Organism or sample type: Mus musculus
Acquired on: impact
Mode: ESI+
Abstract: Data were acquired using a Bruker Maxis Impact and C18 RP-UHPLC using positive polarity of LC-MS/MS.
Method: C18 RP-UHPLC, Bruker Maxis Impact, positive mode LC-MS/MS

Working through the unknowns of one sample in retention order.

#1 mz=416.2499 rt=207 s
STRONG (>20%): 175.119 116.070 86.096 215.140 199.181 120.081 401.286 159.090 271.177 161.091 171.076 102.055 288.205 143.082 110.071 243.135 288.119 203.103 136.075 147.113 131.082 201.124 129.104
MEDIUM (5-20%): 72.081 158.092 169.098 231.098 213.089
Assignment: By mass alone: 116.070 C5H10NO2+, 102.055 C4H8NO2+, 86.096 C5H12N+, 72.081 C4H10N+. Possible markers: 86.096 (leucine or isoleucine immonium). No confident formula. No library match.

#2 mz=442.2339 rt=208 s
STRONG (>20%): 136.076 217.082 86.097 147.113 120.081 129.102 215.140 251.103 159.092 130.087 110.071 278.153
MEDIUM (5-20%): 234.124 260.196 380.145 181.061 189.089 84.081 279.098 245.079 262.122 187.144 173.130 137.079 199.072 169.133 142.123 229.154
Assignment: Tentative composition C24H32N3O5+. A better scan would help confirm this. Confidence 0.62.
Possible structures for C24H31N3O5 [M+H]+ (probability): Phe-Leu-Tyr, CC(C)CC(NC(=O)C(N)Cc1ccccc1)C(=O)NC(Cc1ccc(O)cc1)C(=O)O (0.04) | Tyr-Leu-Phe, CC(C)CC(NC(=O)C(N)Cc1ccc(O)cc1)C(=O)NC(Cc1ccccc1)C(=O)O (0.04) | Tyr-Phe-Leu, CC(C)CC(NC(=O)C(Cc1ccccc1)NC(=O)C(N)Cc1ccc(O)cc1)C(=O)O (0.03) | Leu-Tyr-Phe, CC(C)CC(N)C(=O)NC(Cc1ccc(O)cc1)C(=O)NC(Cc1ccccc1)C(=O)O (0.03) | none of these (0.86)

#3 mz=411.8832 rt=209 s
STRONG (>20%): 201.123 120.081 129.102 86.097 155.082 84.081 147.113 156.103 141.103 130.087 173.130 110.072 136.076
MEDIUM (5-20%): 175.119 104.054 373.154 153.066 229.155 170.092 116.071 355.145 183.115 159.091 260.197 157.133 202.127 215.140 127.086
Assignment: By mass alone: 116.071 C5H10NO2+, 86.097 C5H12N+, 84.081 C5H10N+. Possible markers: 86.097 (leucine or isoleucine immonium), 84.081 (lysine or pipecolate immonium). No confident formula. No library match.

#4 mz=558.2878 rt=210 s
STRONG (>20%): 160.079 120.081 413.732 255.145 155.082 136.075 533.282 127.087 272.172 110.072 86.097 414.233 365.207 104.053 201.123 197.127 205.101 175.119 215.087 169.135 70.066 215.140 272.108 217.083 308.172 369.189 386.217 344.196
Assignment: By mass alone: 86.097 C5H12N+, 70.066 C4H8N+. Possible markers: 86.097 (leucine or isoleucine immonium), 70.066 (proline immonium). No confident formula. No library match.

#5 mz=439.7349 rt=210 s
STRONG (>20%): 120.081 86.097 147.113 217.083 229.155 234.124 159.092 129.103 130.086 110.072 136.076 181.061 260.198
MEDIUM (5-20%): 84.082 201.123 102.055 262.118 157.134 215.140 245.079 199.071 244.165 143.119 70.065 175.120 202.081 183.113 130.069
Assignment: By mass alone: 102.055 C4H8NO2+, 86.097 C5H12N+, 84.082 C5H10N+, 70.065 C4H8N+. Possible markers: 86.097 (leucine or isoleucine immonium), 84.082 (lysine or pipecolate immonium). No confident formula. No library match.

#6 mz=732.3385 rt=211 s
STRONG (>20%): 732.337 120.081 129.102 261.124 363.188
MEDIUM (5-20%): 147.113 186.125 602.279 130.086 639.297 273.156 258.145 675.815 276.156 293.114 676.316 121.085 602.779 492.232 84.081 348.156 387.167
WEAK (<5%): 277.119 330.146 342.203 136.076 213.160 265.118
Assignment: By mass alone: 84.081 C5H10N+. No confident formula. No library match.

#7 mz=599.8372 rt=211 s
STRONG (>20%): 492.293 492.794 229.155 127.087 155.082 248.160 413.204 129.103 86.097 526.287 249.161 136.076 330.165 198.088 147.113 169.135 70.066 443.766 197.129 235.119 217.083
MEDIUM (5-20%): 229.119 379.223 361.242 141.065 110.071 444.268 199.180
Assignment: By mass alone: 86.097 C5H12N+, 70.066 C4H8N+. Possible markers: 86.097 (leucine or isoleucine immonium), 70.066 (proline immonium). No confident formula. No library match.

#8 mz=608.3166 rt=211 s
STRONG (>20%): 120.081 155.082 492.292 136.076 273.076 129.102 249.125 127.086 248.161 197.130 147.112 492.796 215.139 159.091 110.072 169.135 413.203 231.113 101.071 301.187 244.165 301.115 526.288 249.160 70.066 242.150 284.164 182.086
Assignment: By mass alone: 101.071 C4H9N2O+, 70.066 C4H8N+. Possible markers: 70.066 (proline immonium). No confident formula. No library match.

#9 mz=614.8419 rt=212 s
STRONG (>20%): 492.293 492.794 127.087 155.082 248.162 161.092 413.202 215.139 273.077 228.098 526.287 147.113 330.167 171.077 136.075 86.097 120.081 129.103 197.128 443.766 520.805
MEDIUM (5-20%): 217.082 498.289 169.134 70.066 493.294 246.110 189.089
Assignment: By mass alone: 161.092 C6H13N2O3+, 86.097 C5H12N+, 70.066 C4H8N+. Possible markers: 86.097 (leucine or isoleucine immonium), 70.066 (proline immonium). No confident formula. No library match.

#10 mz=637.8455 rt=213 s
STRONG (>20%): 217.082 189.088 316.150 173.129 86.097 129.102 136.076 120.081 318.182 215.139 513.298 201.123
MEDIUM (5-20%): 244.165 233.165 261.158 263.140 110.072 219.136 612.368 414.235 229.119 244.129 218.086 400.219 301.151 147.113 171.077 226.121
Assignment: By mass alone: 86.097 C5H12N+. Possible markers: 86.097 (leucine or isoleucine immonium). No confident formula. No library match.

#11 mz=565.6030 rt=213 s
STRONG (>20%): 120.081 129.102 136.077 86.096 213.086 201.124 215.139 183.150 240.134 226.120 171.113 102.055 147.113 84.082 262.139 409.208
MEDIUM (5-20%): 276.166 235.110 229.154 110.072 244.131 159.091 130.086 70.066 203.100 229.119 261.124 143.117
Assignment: By mass alone: 102.055 C4H8NO2+, 86.096 C5H12N+, 84.082 C5H10N+, 70.066 C4H8N+. Possible markers: 86.096 (leucine or isoleucine immonium), 84.082 (lysine or pipecolate immonium), 70.066 (proline immonium). No confident formula. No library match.

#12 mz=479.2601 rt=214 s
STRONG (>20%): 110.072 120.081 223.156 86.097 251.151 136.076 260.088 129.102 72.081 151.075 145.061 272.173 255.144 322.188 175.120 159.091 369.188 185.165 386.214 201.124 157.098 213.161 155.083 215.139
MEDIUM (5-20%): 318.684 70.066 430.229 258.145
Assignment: By mass alone: 145.061 C5H9N2O3+, 86.097 C5H12N+, 72.081 C4H10N+, 70.066 C4H8N+. Possible markers: 86.097 (leucine or isoleucine immonium), 70.066 (proline immonium). No confident formula. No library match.

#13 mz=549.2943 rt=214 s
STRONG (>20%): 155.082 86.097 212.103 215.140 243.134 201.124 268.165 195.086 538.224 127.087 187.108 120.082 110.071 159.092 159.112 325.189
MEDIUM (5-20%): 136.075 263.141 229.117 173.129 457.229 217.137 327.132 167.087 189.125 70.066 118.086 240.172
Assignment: By mass alone: 118.086 C5H12NO2+, 86.097 C5H12N+, 70.066 C4H8N+. Possible markers: 86.097 (leucine or isoleucine immonium). No confident formula. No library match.

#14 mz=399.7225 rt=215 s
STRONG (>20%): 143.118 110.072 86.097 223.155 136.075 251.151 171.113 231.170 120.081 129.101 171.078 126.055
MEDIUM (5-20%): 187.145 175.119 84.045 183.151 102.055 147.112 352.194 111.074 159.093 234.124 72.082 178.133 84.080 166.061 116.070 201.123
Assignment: By mass alone: 102.055 C4H8NO2+, 86.097 C5H12N+, 84.080 C5H10N+, 84.045 C4H6NO+, 72.082 C4H10N+. Possible markers: 86.097 (leucine or isoleucine immonium), 84.045 (glutamate or glutamine fragment). No confident formula. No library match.

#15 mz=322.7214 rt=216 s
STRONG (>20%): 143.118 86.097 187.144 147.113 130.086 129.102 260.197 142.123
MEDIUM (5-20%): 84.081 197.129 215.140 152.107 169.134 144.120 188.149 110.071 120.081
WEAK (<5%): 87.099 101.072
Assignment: By mass alone: 86.097 C5H12N+, 84.081 C5H10N+. Possible markers: 86.097 (leucine or isoleucine immonium), 84.081 (lysine or pipecolate immonium). No confident formula. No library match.
